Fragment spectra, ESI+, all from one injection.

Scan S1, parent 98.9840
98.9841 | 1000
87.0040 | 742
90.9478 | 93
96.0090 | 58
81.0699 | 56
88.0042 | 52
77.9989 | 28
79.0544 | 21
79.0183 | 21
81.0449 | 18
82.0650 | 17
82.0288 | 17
Composition H4O4P+; not identified further. Possibly formed in the source. RT 2.6 min.

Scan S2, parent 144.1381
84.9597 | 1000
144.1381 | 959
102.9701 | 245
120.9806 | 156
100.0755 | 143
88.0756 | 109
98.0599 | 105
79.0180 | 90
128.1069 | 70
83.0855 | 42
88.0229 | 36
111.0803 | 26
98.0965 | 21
Best ion formula, uncertain: C8H18NO+. Much of the strong signal is not assigned to this ion. RT 2.7 min.

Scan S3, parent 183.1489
156.1381 | 1000 "C9H18NO+"
113.9635 | 406
131.9740 | 216
183.1491 | 162 "precursor"
159.9689 | 140
141.9584 | 120
100.0755 | 95 "C5H10NO+"
90.9476 | 90
85.0647 | 90 "C5H9O+"
98.9840 | 46
148.9767 | 40
108.9580 | 24
130.9661 | 23
Likely formula C10H18N2O ([M+H]+, ion C10H19N2O+). Confidence 0.88. RT 2.7 min.

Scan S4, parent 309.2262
117.0909 | 1000 "C6H13O2+"
175.1328 | 185 "C9H19O3+"
115.0751 | 111 "C6H11O2+"
99.0803 | 66 "C6H11O+"
309.2264 | 48 "precursor"
101.0960 | 29
81.0699 | 23
196.0934 | 23
204.1374 | 21
[M+H]+ of C15H32O6; a weak lead is PPG (5), CC(O)COC(C)COC(C)COC(C)COC(C)CO or something close to it. Likely class: Organooxygen compounds. Confidence 0.50. RT 2.7 min.
Ranked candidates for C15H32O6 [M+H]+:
  PPG (5), CC(O)COC(C)COC(C)COC(C)COC(C)CO, p=0.20
  OCCCOCCCOCCCOCCCOCCCO, p=0.10
  CC(O)COCC(C)OC(C)COCC(C)OC(C)CO, p=0.08
  CC(O)COC(C)COCC(C)OCC(C)OCC(C)O, p=0.05
  CC(O)COCC(C)OCC(C)OCC(C)OCC(C)O (in silico), p=0.03
  not listed, p=0.54

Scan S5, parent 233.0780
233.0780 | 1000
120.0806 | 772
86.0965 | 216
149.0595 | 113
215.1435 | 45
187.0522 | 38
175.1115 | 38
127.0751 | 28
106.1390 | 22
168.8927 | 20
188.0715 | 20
Low-mass fragments fit 86.0965 C5H12N+. No formula scored well. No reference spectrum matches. RT 2.7 min.

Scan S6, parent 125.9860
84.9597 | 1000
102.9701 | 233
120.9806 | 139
Likely calcium adduct ion: CaC3H4NO2+. Confidence 0.65. RT 2.8 min.

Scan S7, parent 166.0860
138.0547 | 1000 "C7H8NO2+"
166.0860 | 675 "precursor"
94.0650 | 70 "C6H8N+"
110.0600 | 42 "C6H8NO+"
124.0756 | 42 "C7H10NO+"
120.0442 | 38
142.9667 | 38
120.0806 | 32
151.0749 | 29
Tentatively benzocaine, CCOC(=O)c1ccc(N)cc1 (C9H11NO2, [M+H]+). Confidence 0.67. RT 2.9 min.
Ranked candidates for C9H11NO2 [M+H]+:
  benzocaine, CCOC(=O)c1ccc(N)cc1, p=0.67
  Ethyl 3-aminobenzoate, CCOC(=O)c1cccc(N)c1, p=0.10
  not listed, p=0.23

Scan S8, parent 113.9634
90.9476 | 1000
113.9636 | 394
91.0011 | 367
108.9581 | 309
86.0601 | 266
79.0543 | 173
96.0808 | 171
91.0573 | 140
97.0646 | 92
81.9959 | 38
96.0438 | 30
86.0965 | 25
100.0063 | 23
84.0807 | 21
No formula scored well. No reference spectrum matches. RT 2.9 min.

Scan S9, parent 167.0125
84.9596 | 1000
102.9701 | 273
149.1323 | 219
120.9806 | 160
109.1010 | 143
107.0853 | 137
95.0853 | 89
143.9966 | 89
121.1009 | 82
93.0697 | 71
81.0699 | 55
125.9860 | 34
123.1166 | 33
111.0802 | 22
Likely calcium adduct ion: CaC5H7N2O2+. Confidence 0.52. RT 2.9 min.

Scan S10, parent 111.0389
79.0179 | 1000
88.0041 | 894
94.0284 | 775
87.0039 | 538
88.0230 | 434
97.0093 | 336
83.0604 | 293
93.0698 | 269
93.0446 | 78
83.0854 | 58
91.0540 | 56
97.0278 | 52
No formula scored well. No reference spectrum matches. RT 3.0 min.

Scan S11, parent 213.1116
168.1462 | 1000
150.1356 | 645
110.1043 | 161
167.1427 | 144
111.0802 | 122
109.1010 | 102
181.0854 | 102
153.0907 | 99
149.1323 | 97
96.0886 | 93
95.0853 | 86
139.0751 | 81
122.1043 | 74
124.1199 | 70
Composition C11H17O4+; not identified further. This scan alone may not settle the call. Much of the strong signal is not assigned to this ion. RT 3.0 min.

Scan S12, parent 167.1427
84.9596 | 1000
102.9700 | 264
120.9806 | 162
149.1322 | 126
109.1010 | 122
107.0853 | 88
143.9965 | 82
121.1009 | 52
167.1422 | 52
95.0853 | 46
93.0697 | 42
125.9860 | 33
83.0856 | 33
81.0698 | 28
Composition C11H19O+; not identified further. Much of the strong signal is not assigned to this ion. RT 3.0 min.

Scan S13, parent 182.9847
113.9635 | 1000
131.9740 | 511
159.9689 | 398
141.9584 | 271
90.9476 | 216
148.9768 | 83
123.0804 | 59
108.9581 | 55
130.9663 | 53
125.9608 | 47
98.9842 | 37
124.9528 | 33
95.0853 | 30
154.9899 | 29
Reads as inorganic or metal-containing ion. Confidence 0.80. RT 3.0 min.

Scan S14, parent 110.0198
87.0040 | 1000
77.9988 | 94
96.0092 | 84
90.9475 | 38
Likely magnesium adduct ion: MgC2H4N3O+. This scan alone may not settle the call. Confidence 0.90. RT 3.0 min.

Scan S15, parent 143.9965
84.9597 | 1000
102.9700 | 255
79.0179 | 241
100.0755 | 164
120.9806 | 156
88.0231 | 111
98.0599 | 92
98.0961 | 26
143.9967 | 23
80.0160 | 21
Likely calcium adduct ion: CaC3H6NO3+. Confidence 0.58. RT 3.0 min.

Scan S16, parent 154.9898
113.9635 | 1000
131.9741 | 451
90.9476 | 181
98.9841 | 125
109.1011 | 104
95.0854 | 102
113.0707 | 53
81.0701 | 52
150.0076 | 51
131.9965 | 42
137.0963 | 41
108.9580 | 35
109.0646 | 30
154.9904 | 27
Reads as inorganic or metal-containing ion. Confidence 0.80. RT 3.1 min.

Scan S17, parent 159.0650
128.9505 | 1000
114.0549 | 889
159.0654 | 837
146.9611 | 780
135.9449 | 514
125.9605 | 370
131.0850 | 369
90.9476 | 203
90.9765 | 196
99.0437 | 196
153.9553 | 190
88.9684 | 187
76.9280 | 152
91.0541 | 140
Reads as inorganic or metal-containing ion. This scan alone may not settle the call. Confidence 0.78. RT 3.1 min.

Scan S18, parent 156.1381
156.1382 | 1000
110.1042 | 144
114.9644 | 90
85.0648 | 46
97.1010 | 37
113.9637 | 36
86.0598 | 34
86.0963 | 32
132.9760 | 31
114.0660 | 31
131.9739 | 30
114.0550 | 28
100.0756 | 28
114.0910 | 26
Best ion formula, uncertain: C9H18NO+. RT 3.2 min.

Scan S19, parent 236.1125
142.1225 | 1000
136.0522 | 844 "C8H8O2+•"
159.0652 | 749 "C7H11O4+"
113.0596 | 201 "C6H9O2+"
96.0213 | 70
123.1171 | 68
180.0789 | 63
117.0549 | 30
81.0703 | 22
121.0648 | 21
Composition C9H18NO6+; not identified further. This scan alone may not settle the call. Confidence 0.97. RT 3.2 min.

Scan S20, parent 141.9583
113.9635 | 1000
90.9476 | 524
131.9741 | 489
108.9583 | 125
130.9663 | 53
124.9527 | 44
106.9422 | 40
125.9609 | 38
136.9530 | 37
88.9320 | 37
Reads as inorganic or metal-containing ion. Confidence 0.80. RT 3.2 min.

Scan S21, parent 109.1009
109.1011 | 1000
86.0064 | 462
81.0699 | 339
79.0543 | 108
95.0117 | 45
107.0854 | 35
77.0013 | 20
Composition C8H13+; not identified further. RT 3.2 min.

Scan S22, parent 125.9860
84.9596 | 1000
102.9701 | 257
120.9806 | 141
Likely calcium adduct ion: CaC3H4NO2+. Confidence 0.65. RT 3.3 min.

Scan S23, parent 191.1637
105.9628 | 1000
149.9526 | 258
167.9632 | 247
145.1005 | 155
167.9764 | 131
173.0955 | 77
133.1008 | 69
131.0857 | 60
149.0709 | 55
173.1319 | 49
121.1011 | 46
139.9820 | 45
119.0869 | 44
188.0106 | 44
No formula scored well. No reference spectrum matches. RT 3.3 min.

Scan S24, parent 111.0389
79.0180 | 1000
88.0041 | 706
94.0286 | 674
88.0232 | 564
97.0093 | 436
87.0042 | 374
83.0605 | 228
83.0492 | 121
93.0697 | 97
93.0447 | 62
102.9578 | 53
No formula scored well. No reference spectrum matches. RT 3.3 min.

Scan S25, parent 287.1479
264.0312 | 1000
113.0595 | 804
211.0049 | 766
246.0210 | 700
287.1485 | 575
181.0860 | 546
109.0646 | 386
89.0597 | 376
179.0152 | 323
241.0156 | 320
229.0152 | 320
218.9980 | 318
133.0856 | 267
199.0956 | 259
Composition C14H23O6+; not identified further. This scan alone may not settle the call. Much of the strong signal is not assigned to this ion. RT 3.3 min.

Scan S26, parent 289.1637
89.0596 | 1000 "C4H9O2+"
133.0858 | 983 "C6H13O3+"
289.1648 | 887 "precursor"
139.0386 | 739 "C7H7O3+"
225.0434 | 444
90.9766 | 427
243.0535 | 295
220.9340 | 208
113.0596 | 200 "C6H9O2+"
183.1020 | 67 "C10H15O3+"
201.1118 | 65 "C10H17O4+"
266.0688 | 60
129.0909 | 58 "C7H13O2+"
175.1119 | 52 "C12H15O+"
Likely formula C14H24O6 ([M+H]+, ion C14H25O6+). Likely class: Carboxylic acids and derivatives. This scan alone may not settle the call. Confidence 0.88. RT 3.3 min.

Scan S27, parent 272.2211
160.0966 | 1000 "C7H14NO3+"
100.0755 | 777 "C5H10NO+"
272.2214 | 611 "precursor"
Likely formula C15H29NO3 ([M+H]+, ion C15H30NO3+). Confidence 0.87. RT 3.4 min.
Ranked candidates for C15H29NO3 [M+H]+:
  octyl 5-acetamidopentanoate, CCCCCCCCOC(=O)CCCCNC(C)=O, p=0.08
  octan-2-yl 5-acetamidopentanoate, CCCCCCC(C)OC(=O)CCCCNC(C)=O, p=0.04
  not listed, p=0.88

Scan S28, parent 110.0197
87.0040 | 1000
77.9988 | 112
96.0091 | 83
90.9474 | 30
Likely magnesium adduct ion: MgC2H4N3O+. This scan alone may not settle the call. Confidence 0.90. RT 3.4 min.

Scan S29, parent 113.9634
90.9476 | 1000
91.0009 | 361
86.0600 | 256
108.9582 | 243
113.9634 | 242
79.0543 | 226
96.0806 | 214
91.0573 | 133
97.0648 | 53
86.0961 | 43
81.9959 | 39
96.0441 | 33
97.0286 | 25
No formula scored well. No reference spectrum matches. RT 3.4 min.

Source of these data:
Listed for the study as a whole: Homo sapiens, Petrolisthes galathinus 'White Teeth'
Mass spectrometer: Q Exactive
Preparation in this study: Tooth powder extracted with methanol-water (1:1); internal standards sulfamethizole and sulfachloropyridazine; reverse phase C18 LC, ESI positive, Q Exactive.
Sample: extract: methanol-water (1:1); method: C18 reverse phase, ESI positive, Q Exactive
Project: phase2 1000 teeth
Keywords: Teeth, Stains
